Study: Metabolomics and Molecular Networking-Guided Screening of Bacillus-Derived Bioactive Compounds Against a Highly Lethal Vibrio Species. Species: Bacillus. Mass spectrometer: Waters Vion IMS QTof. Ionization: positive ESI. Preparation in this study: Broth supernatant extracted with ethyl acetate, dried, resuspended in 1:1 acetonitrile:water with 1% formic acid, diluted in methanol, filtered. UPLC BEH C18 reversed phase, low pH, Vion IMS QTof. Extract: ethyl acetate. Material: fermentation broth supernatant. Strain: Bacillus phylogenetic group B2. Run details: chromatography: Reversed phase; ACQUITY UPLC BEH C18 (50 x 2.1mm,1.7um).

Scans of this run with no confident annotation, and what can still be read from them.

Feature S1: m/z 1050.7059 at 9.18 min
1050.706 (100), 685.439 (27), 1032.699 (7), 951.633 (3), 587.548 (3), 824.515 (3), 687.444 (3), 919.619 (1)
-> Tentatively CCC(C)CCCCCCCCCC1CC(=O)NC(CC(=O)O)C(=O)NC(CC(C)C)C(=O)NC(CC(C)C)C(=O)NC(C(C)C)C(=O)NC(CCC(=O)O)C(=O)NC(CC(C)C)C(=O)NC(CC(C)C)C(=O)O1 or a related isomer (C54H95N7O13, [M+H]+). Likely class: Peptidomimetics.
Peak formulas, by exact mass: 1050.706 = C54H96N7O13+ precursor; 1032.699 = C54H94N7O12+ loss of H2O; 951.633 = C49H87N6O12+ loss of C5H9NO

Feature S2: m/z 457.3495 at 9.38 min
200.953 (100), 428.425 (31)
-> Tentative composition C24H50NaO6+. A better scan would help confirm this. Some main peaks are unassigned, so the spectrum may be mixed.

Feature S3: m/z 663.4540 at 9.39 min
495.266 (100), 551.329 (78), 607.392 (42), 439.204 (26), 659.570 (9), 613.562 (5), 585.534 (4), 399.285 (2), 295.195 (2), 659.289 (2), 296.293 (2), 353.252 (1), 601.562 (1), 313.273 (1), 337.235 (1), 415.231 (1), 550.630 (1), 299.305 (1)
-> [M+H]+ of C42H63O4P, probably Tris(2,4-di-tert-butylphenyl)phosphate, CC(C)(C)c1ccc(OP(=O)(Oc2ccc(C(C)(C)C)cc2C(C)(C)C)Oc2ccc(C(C)(C)C)cc2C(C)(C)C)c(C(C)(C)C)c1. Likely class: Organic phosphoric acids and derivatives.
Possible structures for C42H63O4P [M+H]+ (probability): Tris(2,4-di-tert-butylphenyl)phosphate, CC(C)(C)c1ccc(OP(=O)(Oc2ccc(C(C)(C)C)cc2C(C)(C)C)Oc2ccc(C(C)(C)C)cc2C(C)(C)C)c(C(C)(C)C)c1: 0.79; tris(3,5-ditert-butylphenyl) phosphate, CC(C)(C)c1cc(OP(=O)(Oc2cc(C(C)(C)C)cc(C(C)(C)C)c2)Oc2cc(C(C)(C)C)cc(C(C)(C)C)c2)cc(C(C)(C)C)c1: 0.04; something else: 0.17
Peak formulas, by exact mass: 607.392 = C38H56O4P+ loss of C4H8; 551.329 = C34H48O4P+ loss of C8H16; 495.266 = C30H40O4P+ loss of C12H24; 439.204 = C26H32O4P+

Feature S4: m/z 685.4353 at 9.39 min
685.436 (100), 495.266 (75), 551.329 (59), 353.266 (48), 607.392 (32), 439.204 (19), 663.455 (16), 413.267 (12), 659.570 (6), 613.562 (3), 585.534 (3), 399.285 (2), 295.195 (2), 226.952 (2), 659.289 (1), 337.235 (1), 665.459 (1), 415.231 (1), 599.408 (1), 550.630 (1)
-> Tentatively Tris(2,4-di-tert-butylphenyl)phosphate, CC(C)(C)c1ccc(OP(=O)(Oc2ccc(C(C)(C)C)cc2C(C)(C)C)Oc2ccc(C(C)(C)C)cc2C(C)(C)C)c(C(C)(C)C)c1 (C42H63O4P, [M+Na]+).
Possible structures for C42H63O4P [M+Na]+ (probability): Tris(2,4-di-tert-butylphenyl)phosphate, CC(C)(C)c1ccc(OP(=O)(Oc2ccc(C(C)(C)C)cc2C(C)(C)C)Oc2ccc(C(C)(C)C)cc2C(C)(C)C)c(C(C)(C)C)c1: 0.60; tris(3,5-ditert-butylphenyl) phosphate, CC(C)(C)c1cc(OP(=O)(Oc2cc(C(C)(C)C)cc(C(C)(C)C)c2)Oc2cc(C(C)(C)C)cc(C(C)(C)C)c2)cc(C(C)(C)C)c1: 0.05; something else: 0.35
Peak formulas, by exact mass: 685.436 = C42H63NaO4P+ precursor; 439.204 = C26H32O4P+

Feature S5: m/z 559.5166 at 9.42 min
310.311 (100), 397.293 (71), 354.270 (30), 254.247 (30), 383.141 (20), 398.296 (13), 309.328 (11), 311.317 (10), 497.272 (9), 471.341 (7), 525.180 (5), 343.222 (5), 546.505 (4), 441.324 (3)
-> Composition C34H68N2NaO2+; not identified further. Another ion of the same compound would help confirm this.

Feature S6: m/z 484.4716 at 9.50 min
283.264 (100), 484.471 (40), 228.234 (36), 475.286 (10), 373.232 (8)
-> Tentative composition C30H62NO3+. A better scan would help confirm this.
Peak formulas, by exact mass: 484.471 = C30H62NO3+ precursor; 283.264 = C18H35O2+; 228.234 = C14H30NO+

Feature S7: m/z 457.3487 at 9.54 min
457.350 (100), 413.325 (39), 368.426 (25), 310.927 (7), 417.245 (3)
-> Tentative composition C24H50NaO6+. A better scan would help confirm this.

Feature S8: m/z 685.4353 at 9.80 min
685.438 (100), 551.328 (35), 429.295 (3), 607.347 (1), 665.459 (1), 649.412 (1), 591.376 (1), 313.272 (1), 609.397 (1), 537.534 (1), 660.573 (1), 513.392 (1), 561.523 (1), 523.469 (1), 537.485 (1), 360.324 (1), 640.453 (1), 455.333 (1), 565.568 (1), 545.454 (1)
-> Tentatively Tris(2,4-di-tert-butylphenyl)phosphate, CC(C)(C)c1ccc(OP(=O)(Oc2ccc(C(C)(C)C)cc2C(C)(C)C)Oc2ccc(C(C)(C)C)cc2C(C)(C)C)c(C(C)(C)C)c1 (C42H63O4P, [M+Na]+). Another ion of the same compound would help confirm this.
